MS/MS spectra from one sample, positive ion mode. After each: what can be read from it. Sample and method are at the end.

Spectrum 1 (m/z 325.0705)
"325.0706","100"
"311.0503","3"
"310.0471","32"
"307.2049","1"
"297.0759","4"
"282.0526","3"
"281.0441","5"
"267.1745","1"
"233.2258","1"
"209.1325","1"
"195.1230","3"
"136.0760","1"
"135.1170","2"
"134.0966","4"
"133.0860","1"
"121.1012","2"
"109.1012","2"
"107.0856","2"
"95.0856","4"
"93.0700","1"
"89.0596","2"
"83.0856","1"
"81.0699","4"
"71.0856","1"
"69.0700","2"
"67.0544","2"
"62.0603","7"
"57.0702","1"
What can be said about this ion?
[M+H]+ of C18H12O6; best candidate, uncertain: Sterigmatocystin, COc1cc2c(c3oc4cccc(O)c4c(=O)c13)C1C=COC1O2. Likely class: Benzopyrans. Observed at 337 s.
Candidates for C18H12O6 [M+H]+, with the chance of each: Sterigmatocystin, COc1cc2c(c3oc4cccc(O)c4c(=O)c13)C1C=COC1O2: 69% | 4-(furan-3-yl)-3,8-dihydroxy-1-methoxyxanthen-9-one, COc1cc(O)c(-c2ccoc2)c2oc3cccc(O)c3c(=O)c12: 3% | something else: 28%
Peak formulas, by exact mass: 281.0441 = C16H9O5+ | 297.0759 = C17H13O5+ | 310.0471 = C17H10O6+• | 325.0706 = C18H13O6+ (precursor)

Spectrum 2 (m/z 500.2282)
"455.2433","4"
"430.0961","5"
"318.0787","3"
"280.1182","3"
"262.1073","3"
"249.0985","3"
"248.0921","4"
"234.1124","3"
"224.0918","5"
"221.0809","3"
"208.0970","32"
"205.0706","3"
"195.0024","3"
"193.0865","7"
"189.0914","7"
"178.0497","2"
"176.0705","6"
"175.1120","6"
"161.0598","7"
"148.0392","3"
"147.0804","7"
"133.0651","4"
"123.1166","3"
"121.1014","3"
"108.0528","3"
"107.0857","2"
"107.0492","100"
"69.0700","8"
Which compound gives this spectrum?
Ion formula probably C27H34NO8+. This ion alone may not settle the call. Observed at 337 s.
Peak formulas, by exact mass: 69.0700 = C5H9+ | 107.0492 = C7H7O+ | 147.0804 = C10H11O+ | 161.0598 = C10H9O2+ | 175.1120 = C12H15O+ | 176.0705 = C10H10NO2+ | 189.0914 = C12H13O2+ | 193.0865 = C11H13O3+ | 208.0970 = C11H14NO3+ | 224.0918 = C11H14NO4+ | 248.0921 = C13H14NO4+

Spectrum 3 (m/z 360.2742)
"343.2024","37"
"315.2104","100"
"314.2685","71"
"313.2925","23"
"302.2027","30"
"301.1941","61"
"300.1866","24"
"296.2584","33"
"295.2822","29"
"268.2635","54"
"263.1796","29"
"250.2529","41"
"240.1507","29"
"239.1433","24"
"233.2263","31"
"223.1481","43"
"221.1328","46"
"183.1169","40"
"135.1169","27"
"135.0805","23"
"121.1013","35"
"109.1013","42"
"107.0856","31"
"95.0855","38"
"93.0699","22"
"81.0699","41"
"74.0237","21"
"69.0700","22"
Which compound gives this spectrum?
Ion formula probably C19H38NO5+. Observed at 336 s.

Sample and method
Organism or sample type: Alternaria
Instrument: Q Exactive
Preparation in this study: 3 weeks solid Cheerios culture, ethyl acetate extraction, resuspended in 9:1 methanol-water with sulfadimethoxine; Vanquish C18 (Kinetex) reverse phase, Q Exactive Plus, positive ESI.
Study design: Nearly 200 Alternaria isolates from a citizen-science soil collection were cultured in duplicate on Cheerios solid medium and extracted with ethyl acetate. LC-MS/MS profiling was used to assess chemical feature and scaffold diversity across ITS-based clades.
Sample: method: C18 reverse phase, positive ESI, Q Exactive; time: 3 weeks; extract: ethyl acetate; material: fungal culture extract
Dataset: Chemical and Genetic Fungal Diversity
Keywords: LCMS, ALTERNARIA
MassIVE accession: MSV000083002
